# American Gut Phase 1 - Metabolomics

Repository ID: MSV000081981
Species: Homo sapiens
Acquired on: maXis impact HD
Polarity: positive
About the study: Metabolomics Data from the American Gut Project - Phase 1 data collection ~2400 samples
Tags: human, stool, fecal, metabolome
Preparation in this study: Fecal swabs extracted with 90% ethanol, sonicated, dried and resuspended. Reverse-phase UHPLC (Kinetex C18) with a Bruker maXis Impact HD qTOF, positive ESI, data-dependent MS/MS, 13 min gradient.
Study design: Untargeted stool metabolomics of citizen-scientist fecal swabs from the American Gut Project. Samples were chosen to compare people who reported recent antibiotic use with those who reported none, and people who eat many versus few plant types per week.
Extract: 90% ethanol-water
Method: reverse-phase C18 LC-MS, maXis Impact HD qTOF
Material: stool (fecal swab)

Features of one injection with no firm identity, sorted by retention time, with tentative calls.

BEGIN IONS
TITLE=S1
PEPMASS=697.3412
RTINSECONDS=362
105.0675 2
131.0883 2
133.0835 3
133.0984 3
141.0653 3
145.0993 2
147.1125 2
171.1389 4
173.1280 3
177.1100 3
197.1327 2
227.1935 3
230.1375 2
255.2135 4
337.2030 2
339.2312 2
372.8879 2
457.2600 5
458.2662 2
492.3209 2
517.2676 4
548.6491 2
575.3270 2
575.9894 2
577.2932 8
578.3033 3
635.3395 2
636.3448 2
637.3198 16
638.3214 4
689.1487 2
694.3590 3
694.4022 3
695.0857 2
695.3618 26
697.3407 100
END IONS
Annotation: Tentative composition C33H54NaO14+. This scan alone may not settle the call.

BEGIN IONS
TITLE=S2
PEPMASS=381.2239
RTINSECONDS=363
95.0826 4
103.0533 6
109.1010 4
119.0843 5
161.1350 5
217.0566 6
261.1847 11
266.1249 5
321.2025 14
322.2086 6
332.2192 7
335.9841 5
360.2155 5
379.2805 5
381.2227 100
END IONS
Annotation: Tentative composition C19H34NaO6+. This scan alone may not settle the call. Confidence 0.81.
Assigned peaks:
103.0533 C8H7+
109.1010 C8H13+
119.0843 C9H11+
261.1847 C17H25O2+
321.2025 C17H30NaO4+ loss of C2H4O2
381.2227 C19H34NaO6+ precursor

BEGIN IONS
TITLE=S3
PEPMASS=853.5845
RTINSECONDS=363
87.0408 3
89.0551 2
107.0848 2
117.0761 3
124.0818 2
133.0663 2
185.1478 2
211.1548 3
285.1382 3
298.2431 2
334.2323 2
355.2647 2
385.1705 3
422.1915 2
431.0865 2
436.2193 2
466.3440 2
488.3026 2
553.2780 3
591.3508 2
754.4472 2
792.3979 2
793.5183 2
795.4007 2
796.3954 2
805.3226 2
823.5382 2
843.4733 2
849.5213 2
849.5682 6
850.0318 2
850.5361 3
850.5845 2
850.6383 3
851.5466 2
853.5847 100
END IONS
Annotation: Tentative composition C42H86NaO15+. This ion alone may not settle the call.

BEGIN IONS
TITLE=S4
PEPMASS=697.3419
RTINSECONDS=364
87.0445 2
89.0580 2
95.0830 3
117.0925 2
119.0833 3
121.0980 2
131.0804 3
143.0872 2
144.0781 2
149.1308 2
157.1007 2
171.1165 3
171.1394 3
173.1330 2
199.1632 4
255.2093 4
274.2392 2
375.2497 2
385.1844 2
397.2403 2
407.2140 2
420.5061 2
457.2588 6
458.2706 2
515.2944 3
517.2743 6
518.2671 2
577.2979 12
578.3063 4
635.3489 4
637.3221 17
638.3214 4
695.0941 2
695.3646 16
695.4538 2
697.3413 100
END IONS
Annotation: Tentative composition C33H54NaO14+. This scan alone may not settle the call. Confidence 0.76.
Assigned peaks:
87.0445 C4H7O2+
157.1007 C12H13+
171.1165 C13H15+
173.1330 C13H17+
375.2497 C21H36NaO4+
397.2403 C18H37O9+
515.2944 C28H44NaO7+
517.2743 C27H42NaO8+
697.3413 C33H54NaO14+ precursor

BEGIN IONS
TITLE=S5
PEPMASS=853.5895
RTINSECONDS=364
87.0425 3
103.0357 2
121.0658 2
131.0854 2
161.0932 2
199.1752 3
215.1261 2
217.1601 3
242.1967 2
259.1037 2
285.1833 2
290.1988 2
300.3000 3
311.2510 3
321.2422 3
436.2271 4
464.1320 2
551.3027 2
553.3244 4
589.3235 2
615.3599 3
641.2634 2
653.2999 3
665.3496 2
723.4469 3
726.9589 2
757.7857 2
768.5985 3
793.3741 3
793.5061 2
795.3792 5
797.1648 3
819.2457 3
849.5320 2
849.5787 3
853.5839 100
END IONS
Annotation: Tentative composition C42H86NaO15+. This ion alone may not settle the call.

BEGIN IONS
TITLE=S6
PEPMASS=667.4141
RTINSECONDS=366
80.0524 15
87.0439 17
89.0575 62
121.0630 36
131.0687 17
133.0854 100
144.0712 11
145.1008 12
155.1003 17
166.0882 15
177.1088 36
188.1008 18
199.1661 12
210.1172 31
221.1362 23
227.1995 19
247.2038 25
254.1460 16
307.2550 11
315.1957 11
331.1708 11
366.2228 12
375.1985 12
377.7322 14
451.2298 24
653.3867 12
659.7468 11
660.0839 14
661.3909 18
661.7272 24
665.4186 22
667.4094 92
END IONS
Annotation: Small ions: 145.1008 C11H13+, 87.0439 C4H7O2+. No formula scored well. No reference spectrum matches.

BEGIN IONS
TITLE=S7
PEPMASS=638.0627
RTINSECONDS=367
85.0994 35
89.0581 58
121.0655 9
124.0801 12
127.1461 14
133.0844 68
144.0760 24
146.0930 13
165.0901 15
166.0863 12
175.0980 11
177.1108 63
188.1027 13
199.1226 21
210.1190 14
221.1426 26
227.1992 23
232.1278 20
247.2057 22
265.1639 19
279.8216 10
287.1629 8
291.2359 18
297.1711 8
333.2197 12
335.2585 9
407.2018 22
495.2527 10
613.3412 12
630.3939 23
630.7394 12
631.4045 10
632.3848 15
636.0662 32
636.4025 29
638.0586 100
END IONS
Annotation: Small ions: 144.0760 C5H10N3O2+, 121.0655 C8H9O+. No formula scored well. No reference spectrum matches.

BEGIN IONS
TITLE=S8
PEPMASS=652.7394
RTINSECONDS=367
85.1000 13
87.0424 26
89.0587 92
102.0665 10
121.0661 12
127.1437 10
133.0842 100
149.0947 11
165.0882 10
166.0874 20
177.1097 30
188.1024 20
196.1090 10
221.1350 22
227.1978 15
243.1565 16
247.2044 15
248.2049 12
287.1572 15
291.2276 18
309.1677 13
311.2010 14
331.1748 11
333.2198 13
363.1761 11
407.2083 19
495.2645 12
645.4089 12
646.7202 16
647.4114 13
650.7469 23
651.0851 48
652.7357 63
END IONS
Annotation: Small ions: 89.0587 C4H9O2+, 85.1000 C6H13+. Possible markers: 89.0587 (polyethylene glycol unit). No formula scored well. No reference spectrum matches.

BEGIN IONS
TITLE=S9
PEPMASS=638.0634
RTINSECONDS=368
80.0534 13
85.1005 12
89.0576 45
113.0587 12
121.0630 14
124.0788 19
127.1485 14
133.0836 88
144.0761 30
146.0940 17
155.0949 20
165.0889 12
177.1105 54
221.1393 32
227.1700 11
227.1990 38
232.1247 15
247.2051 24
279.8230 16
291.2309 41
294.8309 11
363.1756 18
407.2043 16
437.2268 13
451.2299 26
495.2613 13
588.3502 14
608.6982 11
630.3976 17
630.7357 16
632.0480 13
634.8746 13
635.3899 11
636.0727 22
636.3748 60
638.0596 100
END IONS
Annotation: Small ions: 144.0761 C5H10N3O2+, 127.1485 C9H19+, 85.1005 C6H13+. No formula scored well. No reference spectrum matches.

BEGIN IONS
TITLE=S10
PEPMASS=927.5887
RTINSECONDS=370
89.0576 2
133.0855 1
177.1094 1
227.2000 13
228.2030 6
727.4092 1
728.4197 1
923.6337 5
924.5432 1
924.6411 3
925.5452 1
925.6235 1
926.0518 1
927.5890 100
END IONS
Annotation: Tentative composition C44H88NaO18+. This scan alone may not settle the call.

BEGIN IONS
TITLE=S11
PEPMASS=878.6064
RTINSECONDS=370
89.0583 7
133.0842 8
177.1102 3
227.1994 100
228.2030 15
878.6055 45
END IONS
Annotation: [M+NH4]+ of C42H84O17; probably CCCCCCCCCCCC(=O)OCCOCCOCCOCCOCCOCCOCCOCCOCCOCCOCCOCCOCCOCCOCCO or a near isomer. Likely class: Fatty Acyls. Confidence 0.76.
Assigned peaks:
227.1994 C14H27O2+
878.6055 C42H88NO17+ precursor
Chance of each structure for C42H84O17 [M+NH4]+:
CCCCCCCCCCCC(=O)OCCOCCOCCOCCOCCOCCOCCOCCOCCOCCOCCOCCOCCOCCOCCO 0.76
not listed 0.24

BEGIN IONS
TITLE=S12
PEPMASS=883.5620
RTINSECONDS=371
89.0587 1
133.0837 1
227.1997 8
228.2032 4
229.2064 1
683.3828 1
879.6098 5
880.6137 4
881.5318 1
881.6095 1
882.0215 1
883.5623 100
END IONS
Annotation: Tentatively CCCCCCCCCCCC(=O)OCCOCCOCCOCCOCCOCCOCCOCCOCCOCCOCCOCCOCCOCCOCCO or a related isomer (C42H84O17, [M+Na]+).

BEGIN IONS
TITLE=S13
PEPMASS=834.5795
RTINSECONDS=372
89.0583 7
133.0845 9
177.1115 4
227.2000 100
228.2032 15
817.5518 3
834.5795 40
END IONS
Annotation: [M+NH4]+ of C40H80O16; probably CCCCCCCCCCCC(=O)OCCOCCOCCOCCOCCOCCOCCOCCOCCOCCOCCOCCOCCOCCO or a near isomer. Likely class: Fatty Acyls. Confidence 0.76.
Assigned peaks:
227.2000 C14H27O2+
834.5795 C40H84NO16+ precursor
Chance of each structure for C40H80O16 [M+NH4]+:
CCCCCCCCCCCC(=O)OCCOCCOCCOCCOCCOCCOCCOCCOCCOCCOCCOCCOCCOCCO 0.76
not listed 0.24

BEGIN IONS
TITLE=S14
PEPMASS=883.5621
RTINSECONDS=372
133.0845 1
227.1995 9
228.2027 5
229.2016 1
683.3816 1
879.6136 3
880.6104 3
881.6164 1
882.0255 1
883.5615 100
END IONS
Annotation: Tentatively CCCCCCCCCCCC(=O)OCCOCCOCCOCCOCCOCCOCCOCCOCCOCCOCCOCCOCCOCCOCCO or a related isomer (C42H84O17, [M+Na]+).

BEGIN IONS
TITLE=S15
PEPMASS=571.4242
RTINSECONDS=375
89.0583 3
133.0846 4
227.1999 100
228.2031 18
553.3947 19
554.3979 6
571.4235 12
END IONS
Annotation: Ranked ion formulas (unconfirmed): C33H55N4O4+ 0.10. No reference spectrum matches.

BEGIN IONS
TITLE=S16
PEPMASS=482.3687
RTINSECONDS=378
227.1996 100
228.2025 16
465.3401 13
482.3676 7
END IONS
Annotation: [M+NH4]+ of C24H48O8; probably CCCCCCCCCCCC(=O)OCCOCCOCCOCCOCCOCCO or a near isomer. Likely class: Fatty Acyls. Confidence 0.77.
Assigned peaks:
227.1996 C14H27O2+
465.3401 C24H49O8+ loss of NH3
482.3676 C24H52NO8+ precursor
Chance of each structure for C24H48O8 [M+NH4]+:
CCCCCCCCCCCC(=O)OCCOCCOCCOCCOCCOCCO 0.77
not listed 0.23
